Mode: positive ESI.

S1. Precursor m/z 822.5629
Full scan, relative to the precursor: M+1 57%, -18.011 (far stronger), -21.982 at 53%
high (20-100%) at m/z 184.0730 [C5H15NO4P+].
mid (5-20%) at m/z 822.5627 [C46H81NO9P+ (precursor)].
low (0-5%) at m/z 763.4857, 639.4946, 124.9997, 104.1071, 86.0968 [C5H12N+].
Call: Ion C46H81NO9P+, likely [M+H]+ of C46H80NO9P; structure open. Likely class: Glycerophospholipids. Observed at 7.1 min. Collision energy 25.

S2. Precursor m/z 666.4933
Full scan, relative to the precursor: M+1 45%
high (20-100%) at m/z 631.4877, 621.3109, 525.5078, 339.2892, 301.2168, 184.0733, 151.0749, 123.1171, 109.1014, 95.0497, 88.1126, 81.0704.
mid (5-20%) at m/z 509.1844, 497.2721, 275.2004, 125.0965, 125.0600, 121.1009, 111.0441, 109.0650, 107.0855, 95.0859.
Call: By mass alone: 125.0965 C8H13O+, 125.0600 C7H9O2+, 123.1171 C9H15+, 121.1009 C9H13+, 109.1014 C8H13+, 109.0650 C7H9O+, 107.0855 C8H11+, 95.0859 C7H11+, 95.0497 C6H7O+, 88.1126 C5H14N+, 81.0704 C6H9+. No formula scored well. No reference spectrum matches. Observed at 7.2 min. Collision energy 25.

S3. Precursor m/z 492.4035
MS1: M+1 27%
high (20-100%) at m/z 474.4675, 282.8465, 250.2678, 149.0235 [C8H5O3+], 102.1277, 85.1013 [C6H13+].
Call: Ion formula probably C30H54NO4+. Observed at 7.2 min. Collision energy 25.

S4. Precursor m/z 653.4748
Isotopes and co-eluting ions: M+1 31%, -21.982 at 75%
high (20-100%) at m/z 653.4735 [C39H66NaO6+ (precursor)], 119.0855 [C9H11+].
mid (5-20%) at m/z 317.2080 [C18H30NaO3+].
low (0-5%) at m/z 376.8250, 373.2338, 359.1567, 337.2730, 301.2242, 232.2288, 184.0730, 123.1169 [C9H15+], 95.0860 [C7H11+], 87.9864, 81.0702 [C6H9+].
Call: Ion C39H66NaO6+, likely [M+Na]+ of C39H66O6; structure open. Observed at 7.2 min. Collision energy 25.

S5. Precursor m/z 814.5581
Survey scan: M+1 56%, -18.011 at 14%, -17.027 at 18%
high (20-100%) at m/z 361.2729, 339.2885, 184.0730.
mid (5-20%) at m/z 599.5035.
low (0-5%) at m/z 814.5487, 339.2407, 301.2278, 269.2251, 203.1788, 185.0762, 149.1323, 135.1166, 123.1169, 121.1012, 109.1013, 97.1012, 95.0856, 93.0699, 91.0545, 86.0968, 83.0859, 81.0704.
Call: Composition C44H81NO10P+; not identified further. Observed at 7.2 min. Collision energy 25.

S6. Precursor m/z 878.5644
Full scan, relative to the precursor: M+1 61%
high (20-100%) at m/z 184.0730 [C5H15NO4P+].
mid (5-20%) at m/z 878.5594, 695.4910, 579.5311, 86.0968 [C5H12N+].
low (0-5%) at m/z 819.4835, 694.4863, 605.5510, 578.5157, 577.5181 [C37H69O4+], 146.9813, 124.9999.
Call: Probably PC 44:11;O, C52H82NO9P, as [M+H-H2O]+. Observed at 7.2 min. Collision energy 25.

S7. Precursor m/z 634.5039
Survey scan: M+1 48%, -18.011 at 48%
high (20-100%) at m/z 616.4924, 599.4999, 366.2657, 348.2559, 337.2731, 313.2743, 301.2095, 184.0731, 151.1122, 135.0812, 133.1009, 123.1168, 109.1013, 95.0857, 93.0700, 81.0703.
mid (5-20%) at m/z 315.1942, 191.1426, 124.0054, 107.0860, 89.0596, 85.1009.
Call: By mass alone: 151.1122 C10H15O+, 135.0812 C9H11O+, 133.1009 C10H13+, 123.1168 C9H15+, 109.1013 C8H13+, 107.0860 C8H11+, 95.0857 C7H11+, 93.0700 C7H9+, 89.0596 C4H9O2+, 85.1009 C6H13+, 81.0703 C6H9+. Commonly read as 89.0596 (polyethylene glycol unit), though other structures fit. No formula scored well. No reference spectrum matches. Observed at 7.2 min. Collision energy 25.

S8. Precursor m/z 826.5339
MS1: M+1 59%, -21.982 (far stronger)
high (20-100%) at m/z 826.5339 [C46H78NNaO8P+ (precursor)], 767.4608 [C43H69NaO8P+ loss of C3H9N], 643.4684, 184.0730, 146.9815 [C2H5NaO4P+].
mid (5-20%) at m/z 808.5839, 621.4872, 86.0968 [C5H12N+].
low (0-5%) at m/z 513.2369, 439.2221, 185.0760, 160.8596, 124.9997, 95.0859, 81.0703.
Call: Ion C46H78NNaO8P+, likely [M+Na]+ of C46H78NO8P; structure open. Likely class: Glycerophospholipids. This scan alone may not settle the call. Observed at 7.2 min. Collision energy 25.

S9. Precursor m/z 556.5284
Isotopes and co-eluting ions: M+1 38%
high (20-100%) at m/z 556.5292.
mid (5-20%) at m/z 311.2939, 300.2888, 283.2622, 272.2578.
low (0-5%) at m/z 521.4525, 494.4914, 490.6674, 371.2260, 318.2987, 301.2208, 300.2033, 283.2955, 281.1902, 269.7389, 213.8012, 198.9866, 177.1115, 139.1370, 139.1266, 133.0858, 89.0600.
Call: Composition C34H70NO4+; not identified further. This scan alone may not settle the call. Observed at 7.2 min. Collision energy 25.

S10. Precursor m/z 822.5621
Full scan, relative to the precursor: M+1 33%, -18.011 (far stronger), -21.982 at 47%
high (20-100%) at m/z 184.0729 [C5H15NO4P+].
mid (5-20%) at m/z 822.5610 [C46H81NO9P+ (precursor)].
low (0-5%) at m/z 763.4868, 639.4930, 478.3283, 124.9996, 104.1070, 86.0968 [C5H12N+].
Call: Ion C46H81NO9P+, likely [M+H]+ of C46H80NO9P; structure open. Likely class: Glycerophospholipids. Observed at 7.3 min. Collision energy 25.

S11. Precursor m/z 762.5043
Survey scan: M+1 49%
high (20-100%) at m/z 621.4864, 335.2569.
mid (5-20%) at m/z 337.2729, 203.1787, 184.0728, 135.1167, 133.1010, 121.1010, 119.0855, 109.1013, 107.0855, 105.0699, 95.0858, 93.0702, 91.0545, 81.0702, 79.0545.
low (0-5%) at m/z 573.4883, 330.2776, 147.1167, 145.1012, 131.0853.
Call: Composition C43H73NO8P+; not identified further. Observed at 7.3 min. Collision energy 25.

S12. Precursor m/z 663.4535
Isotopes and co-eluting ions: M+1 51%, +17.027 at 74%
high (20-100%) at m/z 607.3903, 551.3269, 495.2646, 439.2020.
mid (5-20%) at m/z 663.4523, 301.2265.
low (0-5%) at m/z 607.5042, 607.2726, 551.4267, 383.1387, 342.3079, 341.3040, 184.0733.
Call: Ion formula probably C42H64O4P+. The call may need more than this one scan. Observed at 7.3 min. Collision energy 25.

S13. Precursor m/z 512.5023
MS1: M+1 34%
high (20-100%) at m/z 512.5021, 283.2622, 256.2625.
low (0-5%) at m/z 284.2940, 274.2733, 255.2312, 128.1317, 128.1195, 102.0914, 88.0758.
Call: Composition C32H66NO3+; not identified further. This scan alone may not settle the call. Observed at 7.3 min. Collision energy 25.

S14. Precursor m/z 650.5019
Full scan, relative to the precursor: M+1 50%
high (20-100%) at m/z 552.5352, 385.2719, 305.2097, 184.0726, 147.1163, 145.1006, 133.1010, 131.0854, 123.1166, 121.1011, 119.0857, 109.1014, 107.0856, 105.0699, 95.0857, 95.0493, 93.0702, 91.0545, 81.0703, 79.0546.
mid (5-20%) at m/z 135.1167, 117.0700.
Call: By mass alone: 135.1167 C10H15+, 133.1010 C10H13+, 131.0854 C10H11+, 123.1166 C9H15+, 121.1011 C9H13+, 119.0857 C9H11+, 117.0700 C9H9+, 109.1014 C8H13+, 107.0856 C8H11+, 105.0699 C8H9+, 95.0857 C7H11+, 95.0493 C6H7O+, 93.0702 C7H9+, 91.0545 C7H7+, 81.0703 C6H9+, 79.0546 C6H7+. Commonly read as 91.0545 (benzyl or tropylium), though other structures fit. No formula scored well. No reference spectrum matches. Observed at 7.3 min. Collision energy 25.

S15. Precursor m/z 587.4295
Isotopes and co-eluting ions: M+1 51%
high (20-100%) at m/z 569.4145, 331.1879, 313.1783, 301.2102, 271.1676, 201.1274 [C14H17O+], 193.0845, 163.1110, 163.0753 [C10H11O2+], 137.0953, 137.0591 [C8H9O2+], 135.0800 [C9H11O+], 133.0646 [C9H9O+], 123.1165 [C9H15+], 121.1013 [C9H13+], 109.1011 [C8H13+], 109.0644 [C7H9O+], 107.0853 [C8H11+], 105.0698 [C8H9+], 95.0855 [C7H11+], 95.0492 [C6H7O+], 81.0700 [C6H9+].
Call: Ion formula probably C36H59O6+. This scan alone may not settle the call. Observed at 7.3 min. Collision energy 25.

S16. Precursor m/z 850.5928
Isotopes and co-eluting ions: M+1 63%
high (20-100%) at m/z 184.0729 [C5H15NO4P+].
mid (5-20%) at m/z 850.5952 [C48H85NO9P+ (precursor)].
low (0-5%) at m/z 791.4956, 667.5193, 599.5035, 577.5174, 551.5019, 124.9997, 104.1071, 86.0968 [C5H12N+].
Call: Ion C48H85NO9P+, likely [M+H]+ of C48H84NO9P; structure open. Likely class: Glycerophospholipids. Observed at 7.3 min. Collision energy 25.

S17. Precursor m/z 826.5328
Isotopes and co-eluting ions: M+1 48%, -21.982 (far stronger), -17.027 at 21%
high (20-100%) at m/z 826.5339 [C46H78NNaO8P+ (precursor)], 767.4610 [C43H69NaO8P+ loss of C3H9N], 643.4683, 184.0730, 146.9814 [C2H5NaO4P+].
mid (5-20%) at m/z 621.4867, 86.0968 [C5H12N+].
low (0-5%) at m/z 808.5827, 513.2379, 439.2217, 160.8595, 131.0853, 81.0700.
Call: Ion C46H78NNaO8P+, likely [M+Na]+ of C46H78NO8P; structure open. Likely class: Glycerophospholipids. This scan alone may not settle the call. Observed at 7.3 min. Collision energy 25.

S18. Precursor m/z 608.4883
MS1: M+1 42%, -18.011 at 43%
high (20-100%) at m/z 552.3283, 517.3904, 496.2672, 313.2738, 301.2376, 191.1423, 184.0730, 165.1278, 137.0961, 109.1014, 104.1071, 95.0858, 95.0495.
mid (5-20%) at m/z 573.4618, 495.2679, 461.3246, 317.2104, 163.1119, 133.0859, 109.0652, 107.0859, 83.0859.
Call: By mass alone: 165.1278 C11H17O+, 109.1014 C8H13+, 109.0652 C7H9O+, 107.0859 C8H11+, 104.1071 C5H14NO+, 95.0858 C7H11+, 95.0495 C6H7O+, 83.0859 C6H11+. Commonly read as 104.1071 (choline), though other structures fit. No formula scored well. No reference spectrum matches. Observed at 7.3 min. Collision energy 25.

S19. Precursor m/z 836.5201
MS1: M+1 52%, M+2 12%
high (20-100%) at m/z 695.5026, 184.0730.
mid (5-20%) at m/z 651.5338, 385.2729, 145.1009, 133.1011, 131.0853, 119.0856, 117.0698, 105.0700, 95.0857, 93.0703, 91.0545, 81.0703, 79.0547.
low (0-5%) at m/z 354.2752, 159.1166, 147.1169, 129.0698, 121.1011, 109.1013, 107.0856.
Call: Composition C49H75NO8P+; not identified further. Observed at 7.3 min. Collision energy 25.

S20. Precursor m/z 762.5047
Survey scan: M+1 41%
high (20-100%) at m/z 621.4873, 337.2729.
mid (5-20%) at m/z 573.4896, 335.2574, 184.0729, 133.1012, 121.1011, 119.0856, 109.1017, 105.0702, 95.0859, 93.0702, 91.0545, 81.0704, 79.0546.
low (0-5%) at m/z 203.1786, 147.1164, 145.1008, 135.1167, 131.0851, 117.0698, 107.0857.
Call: Composition C43H73NO8P+; not identified further. Observed at 7.4 min. Collision energy 25.

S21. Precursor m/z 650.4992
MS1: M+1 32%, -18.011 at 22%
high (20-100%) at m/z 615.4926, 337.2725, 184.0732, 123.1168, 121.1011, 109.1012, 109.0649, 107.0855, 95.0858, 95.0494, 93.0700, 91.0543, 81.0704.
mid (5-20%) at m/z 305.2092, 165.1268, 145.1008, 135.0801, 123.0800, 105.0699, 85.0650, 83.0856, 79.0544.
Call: By mass alone: 145.1008 C11H13+, 123.1168 C9H15+, 121.1011 C9H13+, 109.1012 C8H13+, 109.0649 C7H9O+, 107.0855 C8H11+, 105.0699 C8H9+, 95.0858 C7H11+, 95.0494 C6H7O+, 93.0700 C7H9+, 91.0543 C7H7+, 85.0650 C5H9O+, 83.0856 C6H11+, 81.0704 C6H9+, 79.0544 C6H7+. Commonly read as 91.0543 (benzyl or tropylium), though other structures fit. No formula scored well. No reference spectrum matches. Observed at 7.4 min. Collision energy 25.

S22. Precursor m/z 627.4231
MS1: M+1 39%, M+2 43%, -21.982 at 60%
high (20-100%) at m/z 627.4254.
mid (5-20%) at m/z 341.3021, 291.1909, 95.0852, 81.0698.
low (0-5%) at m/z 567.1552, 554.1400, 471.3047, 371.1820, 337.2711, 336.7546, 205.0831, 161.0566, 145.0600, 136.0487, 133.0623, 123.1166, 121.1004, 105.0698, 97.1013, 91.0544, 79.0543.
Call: By mass alone: 123.1166 C9H15+, 105.0698 C8H9+, 97.1013 C7H13+, 95.0852 C7H11+, 91.0544 C7H7+, 81.0698 C6H9+, 79.0543 C6H7+. Commonly read as 91.0544 (benzyl or tropylium), though other structures fit. No formula scored well. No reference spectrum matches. Observed at 7.4 min. Collision energy 25.

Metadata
Organism or sample type: Mus musculus
Instrument: Thermo Q Exactive Plus Orbitrap
Time: 3 h NAC
Genotype: wild type
Treatment: 24 h fasting then N-acetylcysteine
Method: positive mode, reversed phase C18
Material: liver
Sample: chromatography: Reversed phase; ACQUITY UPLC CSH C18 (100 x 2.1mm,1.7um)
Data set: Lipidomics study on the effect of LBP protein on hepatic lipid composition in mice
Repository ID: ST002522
